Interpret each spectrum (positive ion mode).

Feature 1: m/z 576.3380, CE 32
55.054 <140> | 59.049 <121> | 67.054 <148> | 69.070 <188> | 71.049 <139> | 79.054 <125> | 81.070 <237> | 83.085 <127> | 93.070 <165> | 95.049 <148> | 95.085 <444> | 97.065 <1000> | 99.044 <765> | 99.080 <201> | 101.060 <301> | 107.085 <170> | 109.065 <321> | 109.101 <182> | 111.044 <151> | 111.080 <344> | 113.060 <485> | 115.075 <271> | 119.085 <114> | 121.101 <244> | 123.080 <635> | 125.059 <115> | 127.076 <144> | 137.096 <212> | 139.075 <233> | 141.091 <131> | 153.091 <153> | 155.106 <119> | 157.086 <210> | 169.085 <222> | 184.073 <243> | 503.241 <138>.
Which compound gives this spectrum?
Tentative composition C28H50NO11+. Estimated probability 0.53. The spectrum may be mixed. Elutes at 2.0 min.

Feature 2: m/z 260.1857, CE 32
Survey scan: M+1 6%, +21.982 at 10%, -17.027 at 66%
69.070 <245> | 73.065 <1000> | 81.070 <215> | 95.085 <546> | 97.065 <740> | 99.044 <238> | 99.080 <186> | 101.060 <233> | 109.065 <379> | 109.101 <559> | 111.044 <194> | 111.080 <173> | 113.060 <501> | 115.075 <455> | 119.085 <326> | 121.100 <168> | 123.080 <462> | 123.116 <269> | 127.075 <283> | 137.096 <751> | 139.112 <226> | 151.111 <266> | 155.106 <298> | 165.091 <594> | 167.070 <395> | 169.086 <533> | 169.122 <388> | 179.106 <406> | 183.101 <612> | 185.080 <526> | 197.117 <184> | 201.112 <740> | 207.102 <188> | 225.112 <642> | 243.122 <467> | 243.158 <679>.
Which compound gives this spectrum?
Precursor loses NH3 to 243.158, C3H9N to 201.112, C3H9NO2 to 169.122. C13H26NO4+; most likely C13H22O4 as [M+NH4]+. No structure assigned. Estimated probability 0.90. Elutes at 2.0 min.

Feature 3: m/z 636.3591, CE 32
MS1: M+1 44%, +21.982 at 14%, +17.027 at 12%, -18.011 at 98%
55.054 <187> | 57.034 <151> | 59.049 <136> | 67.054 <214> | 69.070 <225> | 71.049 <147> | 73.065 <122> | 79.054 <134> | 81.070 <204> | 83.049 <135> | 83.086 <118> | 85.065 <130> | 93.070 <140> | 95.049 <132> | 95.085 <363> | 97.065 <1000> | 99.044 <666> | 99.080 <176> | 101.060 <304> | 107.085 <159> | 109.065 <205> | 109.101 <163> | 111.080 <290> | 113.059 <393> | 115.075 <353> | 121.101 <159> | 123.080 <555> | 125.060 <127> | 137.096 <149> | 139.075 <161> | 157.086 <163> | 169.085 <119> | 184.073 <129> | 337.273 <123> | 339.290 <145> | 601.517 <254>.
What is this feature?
Tentative composition C30H54NO13+. Estimated probability 0.69. Elutes at 2.0 min.

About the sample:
Organism: Mus musculus
MS platform: Thermo Q Exactive HF hybrid Orbitrap
Medium: standard chow diet
Material: liver
Title: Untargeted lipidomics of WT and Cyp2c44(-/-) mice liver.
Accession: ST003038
